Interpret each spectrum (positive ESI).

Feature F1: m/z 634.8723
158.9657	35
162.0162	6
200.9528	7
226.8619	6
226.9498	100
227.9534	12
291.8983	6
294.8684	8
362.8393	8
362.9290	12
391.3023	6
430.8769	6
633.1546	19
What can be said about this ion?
Reads as inorganic or metal-containing ion. Confidence 0.80. Elutes at 523 s.

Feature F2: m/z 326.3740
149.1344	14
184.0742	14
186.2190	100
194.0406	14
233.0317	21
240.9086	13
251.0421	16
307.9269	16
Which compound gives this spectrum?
Ion formula C22H48N+; adduct and structure open. This scan alone may not settle the call. Elutes at 378 s.

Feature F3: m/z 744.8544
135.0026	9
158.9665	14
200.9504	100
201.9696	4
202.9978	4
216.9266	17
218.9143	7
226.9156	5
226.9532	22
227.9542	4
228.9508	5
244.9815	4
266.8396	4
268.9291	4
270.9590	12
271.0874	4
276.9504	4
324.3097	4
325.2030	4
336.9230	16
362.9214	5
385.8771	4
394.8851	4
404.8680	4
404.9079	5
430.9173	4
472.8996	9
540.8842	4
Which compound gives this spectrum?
Reads as salt cluster ion (C8H13O22PNa11+). Confidence 0.62. Elutes at 579 s.

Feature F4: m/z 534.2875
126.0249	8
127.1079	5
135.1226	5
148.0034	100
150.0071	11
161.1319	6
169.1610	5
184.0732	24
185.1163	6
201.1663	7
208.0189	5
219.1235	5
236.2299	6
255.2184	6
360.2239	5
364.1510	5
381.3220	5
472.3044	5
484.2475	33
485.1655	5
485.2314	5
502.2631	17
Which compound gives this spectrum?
Best ion formula, uncertain: C27H45NNaO6S+. This scan alone may not settle the call. Confidence 0.81. Elutes at 312 s.
Peak formulas, by exact mass: 502.2631 = C26H41NNaO5S+; 472.3044 = C26H43NNaO5+; 219.1235 = C10H19O5+; 201.1663 = C12H25S+; 184.0732 = C10H11NNaO+; 161.1319 = C12H17+

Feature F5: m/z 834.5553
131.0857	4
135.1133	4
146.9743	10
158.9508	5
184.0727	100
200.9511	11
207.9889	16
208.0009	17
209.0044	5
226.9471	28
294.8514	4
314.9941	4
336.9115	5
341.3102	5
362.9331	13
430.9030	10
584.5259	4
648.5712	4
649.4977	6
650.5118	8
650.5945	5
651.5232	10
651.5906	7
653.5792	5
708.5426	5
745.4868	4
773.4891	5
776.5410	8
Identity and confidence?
Best ion formula, uncertain: C45H82NNaO9P+. This ion alone may not settle the call. Confidence 0.58. Elutes at 510 s.
Peak formulas, by exact mass: 131.0857 = C10H11+

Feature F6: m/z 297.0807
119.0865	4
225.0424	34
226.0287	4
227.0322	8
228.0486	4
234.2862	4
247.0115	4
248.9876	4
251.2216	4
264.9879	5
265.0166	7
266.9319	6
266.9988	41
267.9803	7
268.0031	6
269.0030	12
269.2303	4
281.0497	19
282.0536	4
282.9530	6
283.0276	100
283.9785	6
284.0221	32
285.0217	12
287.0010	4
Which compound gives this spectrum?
Reads as siloxane background ion. This scan alone may not settle the call. Confidence 0.93. Elutes at 342 s.

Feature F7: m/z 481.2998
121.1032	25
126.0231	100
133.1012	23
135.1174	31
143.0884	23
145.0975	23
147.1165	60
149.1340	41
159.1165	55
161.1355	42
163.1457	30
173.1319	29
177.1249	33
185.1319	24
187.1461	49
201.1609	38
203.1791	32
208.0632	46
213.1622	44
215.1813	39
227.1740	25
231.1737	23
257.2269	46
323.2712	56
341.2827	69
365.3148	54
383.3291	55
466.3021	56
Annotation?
Likely formula C27H48O7S ([M+H-2H2O]+, ion C27H45O5S+). Likely class: Steroids and steroid derivatives. This scan alone may not settle the call. Confidence 0.76. Elutes at 321 s.
Peak formulas, by exact mass: 383.3291 = C27H43O+; 341.2827 = C24H37O+; 323.2712 = C24H35+; 231.1737 = C16H23O+; 215.1813 = C13H27S+; 213.1622 = C16H21+; 203.1791 = C15H23+; 187.1461 = C14H19+; 185.1319 = C14H17+; 173.1319 = C13H17+; 161.1355 = C9H21S+; 159.1165 = C12H15+; 147.1165 = C11H15+; 143.0884 = C8H15S+; 135.1174 = C10H15+; 133.1012 = C10H13+

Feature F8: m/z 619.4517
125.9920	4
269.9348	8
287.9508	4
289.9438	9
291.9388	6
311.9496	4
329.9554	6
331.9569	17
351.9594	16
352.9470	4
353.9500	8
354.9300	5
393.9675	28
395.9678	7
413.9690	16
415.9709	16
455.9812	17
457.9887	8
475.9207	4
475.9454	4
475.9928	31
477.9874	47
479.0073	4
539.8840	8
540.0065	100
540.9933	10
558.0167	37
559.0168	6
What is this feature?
Best ion formula, uncertain: C36H65KN2NaO2+. This ion alone may not settle the call. Much of the strong signal is not assigned to this ion. Elutes at 410 s.

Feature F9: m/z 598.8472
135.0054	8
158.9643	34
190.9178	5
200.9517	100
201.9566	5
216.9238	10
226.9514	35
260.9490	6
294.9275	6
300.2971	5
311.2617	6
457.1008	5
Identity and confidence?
Reads as inorganic or metal-containing ion. Confidence 0.80. Elutes at 532 s.

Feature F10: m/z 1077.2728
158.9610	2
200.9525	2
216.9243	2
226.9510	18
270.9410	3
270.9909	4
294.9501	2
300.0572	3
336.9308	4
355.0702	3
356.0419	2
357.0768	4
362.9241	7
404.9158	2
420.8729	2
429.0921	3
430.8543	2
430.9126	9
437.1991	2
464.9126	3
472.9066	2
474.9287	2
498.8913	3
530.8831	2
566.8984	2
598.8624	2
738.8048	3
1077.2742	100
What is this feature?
Reads as siloxane background ion. This scan alone may not settle the call. Confidence 0.93. Elutes at 652 s.

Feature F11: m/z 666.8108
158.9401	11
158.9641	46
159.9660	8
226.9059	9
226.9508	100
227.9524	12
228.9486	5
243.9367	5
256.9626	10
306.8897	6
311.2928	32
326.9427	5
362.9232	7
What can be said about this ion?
Reads as inorganic or metal-containing ion. Confidence 0.80. Elutes at 701 s.

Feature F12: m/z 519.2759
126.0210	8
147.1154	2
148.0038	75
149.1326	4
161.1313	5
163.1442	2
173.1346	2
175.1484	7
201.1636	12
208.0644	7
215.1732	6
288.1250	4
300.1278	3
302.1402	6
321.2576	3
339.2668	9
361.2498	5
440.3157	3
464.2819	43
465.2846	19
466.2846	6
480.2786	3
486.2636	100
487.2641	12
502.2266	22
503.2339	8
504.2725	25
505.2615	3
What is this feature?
Best ion formula, uncertain: C27H44NaO6S+. This ion alone may not settle the call. Much of the strong signal is not assigned to this ion. Elutes at 283 s.

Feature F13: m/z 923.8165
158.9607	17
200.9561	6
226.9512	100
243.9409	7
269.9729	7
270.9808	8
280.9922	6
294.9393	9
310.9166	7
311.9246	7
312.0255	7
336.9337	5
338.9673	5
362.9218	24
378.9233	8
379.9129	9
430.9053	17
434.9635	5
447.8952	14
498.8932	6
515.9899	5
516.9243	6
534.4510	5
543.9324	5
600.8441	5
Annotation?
Reads as salt cluster ion (C13H16NO24Na12K2+). Confidence 0.76. Elutes at 656 s.

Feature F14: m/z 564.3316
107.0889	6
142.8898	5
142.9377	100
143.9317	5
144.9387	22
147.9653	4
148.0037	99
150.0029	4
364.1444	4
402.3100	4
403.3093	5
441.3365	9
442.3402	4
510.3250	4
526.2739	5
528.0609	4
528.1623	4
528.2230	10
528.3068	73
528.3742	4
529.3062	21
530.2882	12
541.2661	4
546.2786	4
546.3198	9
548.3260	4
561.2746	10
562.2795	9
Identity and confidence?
Likely formula C29H51NO6S ([M+Na]+, ion C29H51NNaO6S+). This scan alone may not settle the call. Confidence 0.92. Elutes at 327 s.
Peak formulas, by exact mass: 546.3198 = C29H49NNaO5S+; 150.0029 = C3H4NO6+
Structure candidates for C29H51NO6S [M+Na]+, most likely first: 3alpha,7alpha-dihydroxy-5beta-cholestan-26-oyl taurine, CC(CCCC(C)C1CCC2C3C(O)CC4CC(O)CCC4(C)C3CCC12C)C(=O)NCCS(=O)(=O)O (29%); CC(CCCCCC(=O)NCCS(=O)(=O)O)C1CCC2C3CCC4CC(O)CCC4(C)C3CC(O)C12C (in silico) (3%); not listed (68%)

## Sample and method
Source given for the study: animalia
MS platform: maXis
Preparation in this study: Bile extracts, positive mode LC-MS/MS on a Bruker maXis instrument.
Method: positive mode LC-MS/MS, maXis
Material: bile
Title: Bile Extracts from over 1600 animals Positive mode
